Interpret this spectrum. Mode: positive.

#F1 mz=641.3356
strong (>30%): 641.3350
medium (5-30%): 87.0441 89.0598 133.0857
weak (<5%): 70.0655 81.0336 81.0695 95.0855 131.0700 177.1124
Best ion formula, uncertain: C27H54NaO15+. Another ion of the same compound would help confirm this. (p = 0.59). RT = 201 s.
Peak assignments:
- m/z 641.3350 C27H54NaO15+ (precursor)
- m/z 177.1124 C8H17O4+
- m/z 131.0700 C6H11O3+
- m/z 95.0855 C7H11+
- m/z 89.0598 C4H9O2+
- m/z 87.0441 C4H7O2+
- m/z 81.0695 C6H9+
- m/z 81.0336 C5H5O+

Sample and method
Sample origin: Homo sapiens
MS platform: Q Exactive
Study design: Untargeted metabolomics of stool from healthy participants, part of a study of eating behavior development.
Sample metadata: method: C18 RP-UHPLC, Q Exactive, positive mode; extract: ethanol-water (9:1); material: stool; clinical group: healthy
Title: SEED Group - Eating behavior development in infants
